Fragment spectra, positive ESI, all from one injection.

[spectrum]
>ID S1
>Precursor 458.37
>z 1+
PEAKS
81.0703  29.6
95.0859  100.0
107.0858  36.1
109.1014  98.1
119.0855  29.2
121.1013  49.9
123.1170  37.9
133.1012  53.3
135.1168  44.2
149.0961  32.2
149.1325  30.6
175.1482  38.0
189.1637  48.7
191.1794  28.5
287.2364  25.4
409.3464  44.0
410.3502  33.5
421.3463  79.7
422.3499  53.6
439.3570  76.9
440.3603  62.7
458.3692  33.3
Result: C30H49O3+; most likely C30H48O3 as [M+H]+. No structure assigned. What was isolated is the M+1 isotope of that ion. It comes off at 458 s.

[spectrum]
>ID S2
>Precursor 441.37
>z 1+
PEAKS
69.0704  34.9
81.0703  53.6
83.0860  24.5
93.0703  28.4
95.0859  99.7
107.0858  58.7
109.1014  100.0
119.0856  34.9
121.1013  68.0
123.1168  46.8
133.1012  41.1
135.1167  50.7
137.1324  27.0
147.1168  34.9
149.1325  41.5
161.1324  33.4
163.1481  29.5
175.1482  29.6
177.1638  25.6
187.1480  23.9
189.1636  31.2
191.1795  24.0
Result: Fragments with one fitting formula: 163.1481 C12H19+, 161.1324 C12H17+, 149.1325 C11H17+, 147.1168 C11H15+, 137.1324 C10H17+, 123.1168 C9H15+, 119.0856 C9H11+, 109.1014 C8H13+, 107.0858 C8H11+, 95.0859 C7H11+, 93.0703 C7H9+, 83.0860 C6H11+, 81.0703 C6H9+, 69.0704 C5H9+. It comes off at 458 s.

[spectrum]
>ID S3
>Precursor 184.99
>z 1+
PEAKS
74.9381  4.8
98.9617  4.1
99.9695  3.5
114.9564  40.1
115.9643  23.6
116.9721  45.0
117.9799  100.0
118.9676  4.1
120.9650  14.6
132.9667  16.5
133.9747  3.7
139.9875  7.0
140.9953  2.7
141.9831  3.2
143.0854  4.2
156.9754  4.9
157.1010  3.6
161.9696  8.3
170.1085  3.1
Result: Likely inorganic or metal-containing ion. It comes off at 458 s.

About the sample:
Species: Euphorbiaceae
Acquired on: Q-Exactive Plus
Study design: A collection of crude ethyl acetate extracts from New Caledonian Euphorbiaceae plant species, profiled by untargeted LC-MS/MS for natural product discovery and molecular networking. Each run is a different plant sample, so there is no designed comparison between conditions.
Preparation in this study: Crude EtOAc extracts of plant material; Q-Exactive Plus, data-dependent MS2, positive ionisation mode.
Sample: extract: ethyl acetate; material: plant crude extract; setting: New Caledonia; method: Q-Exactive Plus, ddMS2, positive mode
Project: New Caledonian Euphorbiaceae part1
Accession: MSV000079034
